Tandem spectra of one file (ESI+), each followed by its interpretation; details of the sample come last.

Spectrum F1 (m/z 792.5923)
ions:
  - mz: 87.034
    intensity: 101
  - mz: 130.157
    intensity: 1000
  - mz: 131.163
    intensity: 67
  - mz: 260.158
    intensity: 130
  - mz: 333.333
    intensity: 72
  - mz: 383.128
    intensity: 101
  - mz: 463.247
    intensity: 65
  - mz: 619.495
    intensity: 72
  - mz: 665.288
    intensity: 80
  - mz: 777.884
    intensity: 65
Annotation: A weak lead: PC 38:4, C46H84NO8P, [M+H-H2O]+. Elutes at 7.7 min.
Peaks: 130.157 C8H20N+

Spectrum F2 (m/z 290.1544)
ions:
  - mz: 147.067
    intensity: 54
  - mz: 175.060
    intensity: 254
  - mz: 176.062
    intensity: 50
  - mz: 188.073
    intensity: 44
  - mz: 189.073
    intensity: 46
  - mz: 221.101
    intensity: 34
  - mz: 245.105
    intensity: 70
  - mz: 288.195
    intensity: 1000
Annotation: Likely calcium adduct ion: CaC13H29NOCl+. Elutes at 5.1 min.

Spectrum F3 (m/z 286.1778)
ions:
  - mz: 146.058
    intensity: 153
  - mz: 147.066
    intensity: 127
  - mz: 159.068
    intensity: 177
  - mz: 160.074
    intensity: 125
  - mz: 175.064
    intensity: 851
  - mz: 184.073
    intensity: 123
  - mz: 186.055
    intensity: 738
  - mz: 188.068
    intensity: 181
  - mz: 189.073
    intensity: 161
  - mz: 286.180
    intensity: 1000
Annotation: Best ion formula, uncertain: C18H24NO2+. Elutes at 8.3 min.
Candidates for C18H23NO2 [M+H]+, with the chance of each: 1-hydroxy-2-(non-1-en-1-yl)quinolin-4-one, CCCCCCCC=Cc1cc(=O)c2ccccc2n1O: 15% | something else: 85%
Peaks: 146.058 C9H8NO+ | 160.074 C10H10NO+ | 186.055 C11H8NO2+ | 286.180 C18H24NO2+ (precursor)

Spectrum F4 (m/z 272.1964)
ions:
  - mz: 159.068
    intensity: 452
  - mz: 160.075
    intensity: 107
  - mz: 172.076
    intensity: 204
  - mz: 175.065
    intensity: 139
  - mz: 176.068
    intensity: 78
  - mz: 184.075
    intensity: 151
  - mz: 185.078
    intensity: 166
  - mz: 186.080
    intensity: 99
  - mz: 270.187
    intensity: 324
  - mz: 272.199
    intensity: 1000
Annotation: Likely magnesium adduct ion: MgC13H27N3Na+. This scan alone may not settle the call. Elutes at 7.8 min.

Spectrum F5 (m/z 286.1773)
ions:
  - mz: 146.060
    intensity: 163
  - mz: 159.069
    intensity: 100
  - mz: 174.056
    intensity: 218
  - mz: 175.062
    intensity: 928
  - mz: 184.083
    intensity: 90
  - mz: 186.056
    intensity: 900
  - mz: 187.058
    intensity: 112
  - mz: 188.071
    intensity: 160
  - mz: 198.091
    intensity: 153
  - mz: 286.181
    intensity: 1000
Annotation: Likely formula C18H23NO2 ([M+H]+, ion C18H24NO2+). Elutes at 7.9 min.
Candidates for C18H23NO2 [M+H]+, with the chance of each: 1-hydroxy-2-(non-1-en-1-yl)quinolin-4-one, CCCCCCCC=Cc1cc(=O)c2ccccc2n1O: 19% | 1-hydroxy-2-[(E)-non-2-enyl]quinolin-4-one, CCCCCCC=CCc1cc(=O)c2ccccc2n1O: 4% | something else: 77%
Peaks: 146.060 C9H8NO+ | 174.056 C10H8NO2+ | 186.056 C11H8NO2+ | 188.071 C11H10NO2+ (C7H14 lost) | 198.091 C13H12NO+ (C5H12O lost) | 286.181 C18H24NO2+ (precursor)

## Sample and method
Source: Pseudomonas aeruginosa
MS platform: microTOF LC
Preparation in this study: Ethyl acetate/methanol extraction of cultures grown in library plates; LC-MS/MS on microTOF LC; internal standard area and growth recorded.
Strain: PA14
Genotype: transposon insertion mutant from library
Extract: ethyl acetate/methanol
Study: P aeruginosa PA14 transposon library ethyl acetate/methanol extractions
